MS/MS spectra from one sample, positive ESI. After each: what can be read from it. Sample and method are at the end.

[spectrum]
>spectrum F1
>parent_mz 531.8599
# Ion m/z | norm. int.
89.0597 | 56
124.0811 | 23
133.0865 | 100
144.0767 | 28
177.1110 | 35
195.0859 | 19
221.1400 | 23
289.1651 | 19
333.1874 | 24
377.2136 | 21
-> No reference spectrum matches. Formula: undetermined. By mass alone: 144.0767 C5H10N3O2+, 133.0865 C6H13O3+, 89.0597 C4H9O2+. Often a marker: 133.0865 (polyethylene glycol unit), 89.0597 (polyethylene glycol unit); isomers are possible. tR 463 s.

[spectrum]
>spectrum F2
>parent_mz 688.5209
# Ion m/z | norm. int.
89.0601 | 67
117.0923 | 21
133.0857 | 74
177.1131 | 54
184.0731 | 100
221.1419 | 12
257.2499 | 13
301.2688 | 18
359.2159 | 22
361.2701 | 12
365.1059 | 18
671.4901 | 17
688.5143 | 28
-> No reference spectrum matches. Formula: undetermined. By mass alone: 133.0857 C6H13O3+, 89.0601 C4H9O2+. Often a marker: 133.0857 (polyethylene glycol unit), 89.0601 (polyethylene glycol unit); isomers are possible. tR 469 s.

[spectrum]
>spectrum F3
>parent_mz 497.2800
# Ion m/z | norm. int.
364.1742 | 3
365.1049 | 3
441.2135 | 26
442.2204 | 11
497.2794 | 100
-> The ion is C28H43NaO4P+. Another ion of the same compound would help confirm this. tR 499 s.

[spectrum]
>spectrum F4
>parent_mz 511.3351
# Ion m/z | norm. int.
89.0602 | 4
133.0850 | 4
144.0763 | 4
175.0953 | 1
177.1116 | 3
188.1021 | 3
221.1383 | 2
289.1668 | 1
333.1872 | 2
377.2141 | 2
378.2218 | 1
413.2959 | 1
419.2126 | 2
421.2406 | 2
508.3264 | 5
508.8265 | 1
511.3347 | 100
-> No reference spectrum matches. Formula: undetermined. By mass alone: 144.0763 C5H10N3O2+, 89.0602 C4H9O2+. Often a marker: 89.0602 (polyethylene glycol unit); isomers are possible. tR 523 s.

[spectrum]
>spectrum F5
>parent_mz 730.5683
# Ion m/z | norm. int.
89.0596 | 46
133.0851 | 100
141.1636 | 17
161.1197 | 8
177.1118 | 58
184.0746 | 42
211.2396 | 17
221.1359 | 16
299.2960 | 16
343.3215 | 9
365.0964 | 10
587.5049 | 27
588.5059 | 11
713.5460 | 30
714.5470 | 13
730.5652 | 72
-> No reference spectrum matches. Formula: undetermined. By mass alone: 141.1636 C10H21+, 89.0596 C4H9O2+. Often a marker: 89.0596 (polyethylene glycol unit); isomers are possible. tR 532 s.

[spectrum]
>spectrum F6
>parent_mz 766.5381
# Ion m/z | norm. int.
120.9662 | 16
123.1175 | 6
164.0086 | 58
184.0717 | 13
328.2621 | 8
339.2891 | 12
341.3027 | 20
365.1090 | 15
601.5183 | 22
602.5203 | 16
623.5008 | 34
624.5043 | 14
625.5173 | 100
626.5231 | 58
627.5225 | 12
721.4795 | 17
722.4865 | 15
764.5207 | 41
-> The ion is C43H77NO8P+. tR 571 s.

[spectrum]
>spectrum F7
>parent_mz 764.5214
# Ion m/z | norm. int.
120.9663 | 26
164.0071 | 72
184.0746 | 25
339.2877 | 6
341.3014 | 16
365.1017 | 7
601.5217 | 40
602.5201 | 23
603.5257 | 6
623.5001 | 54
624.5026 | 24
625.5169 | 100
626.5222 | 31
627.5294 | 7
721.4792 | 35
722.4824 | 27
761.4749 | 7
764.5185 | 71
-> The ion is C41H76NNaO8P+. Likely class: Glycerophospholipids. Estimated probability 0.98. tR 578 s.
Peaks: 764.5185 C41H76NNaO8P+ precursor; 721.4792 C39H71NaO8P+ loss of C2H5N; 623.5001 C39H68NaO4+ loss of C2H8NO4P; 601.5217 C39H69O4+ loss of C2H7NNaO4P; 339.2877 C19H40NaO3+; 164.0071 C6H5NaO4+•

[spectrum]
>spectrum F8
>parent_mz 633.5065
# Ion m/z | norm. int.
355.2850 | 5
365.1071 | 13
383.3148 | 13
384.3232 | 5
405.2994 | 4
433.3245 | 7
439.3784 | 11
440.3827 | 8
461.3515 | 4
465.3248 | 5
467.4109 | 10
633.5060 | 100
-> Best ion formula, uncertain: C37H70NaO6+. Estimated probability 0.72. tR 596 s.
Peaks: 633.5060 C37H70NaO6+ precursor; 467.4109 C29H55O4+ loss of C8H15NaO2; 439.3784 C27H51O4+ loss of C10H19NaO2; 405.2994 C23H42NaO4+; 355.2850 C21H39O4+

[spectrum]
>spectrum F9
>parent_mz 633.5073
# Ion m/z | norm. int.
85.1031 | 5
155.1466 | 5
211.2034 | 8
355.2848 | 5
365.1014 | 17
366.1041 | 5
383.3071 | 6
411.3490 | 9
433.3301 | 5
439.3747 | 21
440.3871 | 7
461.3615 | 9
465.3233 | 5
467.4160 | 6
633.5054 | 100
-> Ion C37H70NaO6+, likely [M+Na]+ of C37H70O6; structure open. tR 597 s.

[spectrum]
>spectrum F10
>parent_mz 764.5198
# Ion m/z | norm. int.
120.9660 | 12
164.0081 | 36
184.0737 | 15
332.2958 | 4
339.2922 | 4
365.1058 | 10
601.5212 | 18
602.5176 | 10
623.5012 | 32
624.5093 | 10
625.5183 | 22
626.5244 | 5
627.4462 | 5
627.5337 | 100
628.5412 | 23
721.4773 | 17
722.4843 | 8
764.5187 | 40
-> Best ion formula, uncertain: C43H75NO8P+. Estimated probability 0.66. tR 598 s.
Peaks: 764.5187 C43H75NO8P+ precursor; 721.4773 C41H70O8P+ loss of C2H5N; 627.5337 C41H71O4+ loss of C2H4NO4P; 625.5183 C41H69O4+ loss of C2H6NO4P; 601.5212 C39H69O4+ loss of C4H6NO4P; 332.2958 C22H38NO+; 184.0737 C5H15NO4P+

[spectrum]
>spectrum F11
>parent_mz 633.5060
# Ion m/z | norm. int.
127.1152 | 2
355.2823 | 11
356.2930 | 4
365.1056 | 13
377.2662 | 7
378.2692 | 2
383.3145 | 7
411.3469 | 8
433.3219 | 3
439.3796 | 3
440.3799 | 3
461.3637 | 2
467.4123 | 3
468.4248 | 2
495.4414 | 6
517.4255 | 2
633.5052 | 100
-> Best ion formula, uncertain: C37H70NaO6+. Estimated probability 0.76. tR 613 s.
Peaks: 633.5052 C37H70NaO6+ precursor; 495.4414 C31H59O4+ loss of C6H11NaO2; 439.3796 C27H51O4+ loss of C10H19NaO2; 411.3469 C25H47O4+; 377.2662 C21H38NaO4+; 355.2823 C19H40NaO4+

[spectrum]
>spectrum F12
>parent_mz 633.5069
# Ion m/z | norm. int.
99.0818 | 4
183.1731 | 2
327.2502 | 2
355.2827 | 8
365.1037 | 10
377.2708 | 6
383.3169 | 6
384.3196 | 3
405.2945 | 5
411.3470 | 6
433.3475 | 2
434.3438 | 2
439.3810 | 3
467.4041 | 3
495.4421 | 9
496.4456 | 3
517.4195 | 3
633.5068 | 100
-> Best ion formula, uncertain: C37H70NaO6+. A better scan would help confirm this. tR 615 s.

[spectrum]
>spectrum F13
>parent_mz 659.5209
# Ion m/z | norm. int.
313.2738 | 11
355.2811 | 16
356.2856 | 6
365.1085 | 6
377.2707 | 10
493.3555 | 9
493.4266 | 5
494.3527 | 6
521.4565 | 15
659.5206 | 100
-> Best ion formula, uncertain: C39H72NaO6+. tR 620 s.
Peaks: 659.5206 C39H72NaO6+ precursor; 493.4266 C31H57O4+ loss of C8H15NaO2; 355.2811 C19H40NaO4+; 313.2738 C19H37O3+

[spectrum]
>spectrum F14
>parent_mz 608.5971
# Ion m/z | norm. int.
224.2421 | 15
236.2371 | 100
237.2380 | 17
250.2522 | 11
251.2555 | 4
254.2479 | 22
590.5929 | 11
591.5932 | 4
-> Best ion formula, uncertain: C39H78NO3+. The call may need more than this one scan. Estimated probability 0.73. tR 653 s.
Peaks: 254.2479 C16H32NO+; 250.2522 C17H32N+; 236.2371 C16H30N+

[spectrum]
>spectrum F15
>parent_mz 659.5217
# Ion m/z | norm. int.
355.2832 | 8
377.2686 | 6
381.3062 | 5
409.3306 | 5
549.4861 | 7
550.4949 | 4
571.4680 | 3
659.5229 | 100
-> Best ion formula, uncertain: C39H72NaO6+. tR 661 s.
Peaks: 659.5229 C39H72NaO6+ precursor; 571.4680 C35H64NaO4+ loss of C4H8O2; 377.2686 C23H37O4+

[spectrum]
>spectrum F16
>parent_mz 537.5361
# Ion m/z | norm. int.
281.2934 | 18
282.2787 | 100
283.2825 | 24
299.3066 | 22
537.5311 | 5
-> Tentatively N-[2-(hexadecanoylamino)ethyl]hexadecanamide, CCCCCCCCCCCCCCCC(=O)NCCNC(=O)CCCCCCCCCCCCCCC or a related isomer (C34H68N2O2, [M+H]+). Estimated probability 0.68. tR 720 s.
Peaks: 537.5311 C34H69N2O2+ precursor; 299.3066 C18H39N2O+; 282.2787 C18H36NO+
Candidates for C34H68N2O2 [M+H]+, with the chance of each: N-[2-(hexadecanoylamino)ethyl]hexadecanamide, CCCCCCCCCCCCCCCC(=O)NCCNC(=O)CCCCCCCCCCCCCCC, p=68%; none of these, p=32%

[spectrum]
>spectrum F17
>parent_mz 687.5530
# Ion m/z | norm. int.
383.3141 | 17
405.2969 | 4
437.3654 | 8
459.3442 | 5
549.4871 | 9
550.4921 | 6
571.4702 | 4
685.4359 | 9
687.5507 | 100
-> Best ion formula, uncertain: C41H76NaO6+. tR 744 s.
Peaks: 687.5507 C41H76NaO6+ precursor; 571.4702 C35H64NaO4+ loss of C6H12O2; 459.3442 C27H48NaO4+; 405.2969 C23H42NaO4+

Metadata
Source given for the study: food metagenome
Acquired on: maXis
Preparation in this study: Food samples extracted following Global FoodOmics protocol; analysed by untargeted LC-MS/MS on a maXis qTOF instrument; injection volume and dilution vary.
Material: goat milk
Method: dilution 1x
Dataset: GFOP - subsets - Qemistree
